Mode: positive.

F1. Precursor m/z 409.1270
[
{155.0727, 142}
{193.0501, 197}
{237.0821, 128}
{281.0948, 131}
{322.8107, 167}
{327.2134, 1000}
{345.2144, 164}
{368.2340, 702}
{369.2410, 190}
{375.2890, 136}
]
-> Tentative composition C21H22NaO7+. A better scan would help confirm this. Some main peaks are unassigned, so the spectrum may be mixed. Observed at 4.9 min.

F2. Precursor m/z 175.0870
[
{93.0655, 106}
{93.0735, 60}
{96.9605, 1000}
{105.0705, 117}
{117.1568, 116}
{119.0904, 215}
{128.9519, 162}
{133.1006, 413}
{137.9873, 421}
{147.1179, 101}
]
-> Tentative composition C10H11N2O+. The call may need more than this one scan. Some main peaks are unassigned, so the spectrum may be mixed. Observed at 4.8 min.

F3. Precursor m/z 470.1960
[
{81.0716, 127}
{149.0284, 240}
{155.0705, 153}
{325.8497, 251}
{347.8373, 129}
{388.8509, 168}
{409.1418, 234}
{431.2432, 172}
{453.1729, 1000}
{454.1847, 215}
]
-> Ranked ion formulas (unconfirmed): C24H31F3NO3S+ 0.15. Small ions: 155.0705 C8H11O3+. Observed at 4.9 min.

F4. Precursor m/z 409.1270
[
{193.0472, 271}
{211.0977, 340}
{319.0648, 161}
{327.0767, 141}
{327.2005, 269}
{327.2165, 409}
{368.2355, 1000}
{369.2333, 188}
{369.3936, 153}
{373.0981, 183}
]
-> Tentative composition C21H22NaO7+. Some main peaks are unassigned, so the spectrum may be mixed. Observed at 4.9 min.

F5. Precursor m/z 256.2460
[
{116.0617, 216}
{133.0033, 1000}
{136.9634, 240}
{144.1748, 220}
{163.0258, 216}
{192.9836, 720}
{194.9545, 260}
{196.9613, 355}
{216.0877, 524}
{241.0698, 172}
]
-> No annotation. Observed at 4.9 min.

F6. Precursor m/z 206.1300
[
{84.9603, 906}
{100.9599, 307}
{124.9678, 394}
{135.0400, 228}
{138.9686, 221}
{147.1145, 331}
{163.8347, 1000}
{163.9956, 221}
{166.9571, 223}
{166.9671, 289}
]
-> No annotation. Observed at 4.9 min.

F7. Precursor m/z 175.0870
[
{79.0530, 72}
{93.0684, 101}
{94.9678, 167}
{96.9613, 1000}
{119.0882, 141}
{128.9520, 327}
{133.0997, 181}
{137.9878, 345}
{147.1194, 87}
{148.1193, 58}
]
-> Tentative composition C10H11N2O+. The call may need more than this one scan. Some main peaks are unassigned, so the spectrum may be mixed. Observed at 4.9 min.

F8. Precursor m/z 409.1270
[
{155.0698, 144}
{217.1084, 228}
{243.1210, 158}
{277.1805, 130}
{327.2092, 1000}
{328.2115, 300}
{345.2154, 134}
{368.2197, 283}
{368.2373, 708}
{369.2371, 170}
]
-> Tentative composition C21H22NaO7+. Some main peaks are unassigned, so the spectrum may be mixed. Observed at 4.9 min.

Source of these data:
Organism listed for the study: Lecanicillium psalliotae
MS platform: Xevo TQ MS
Strain: H35
Dataset: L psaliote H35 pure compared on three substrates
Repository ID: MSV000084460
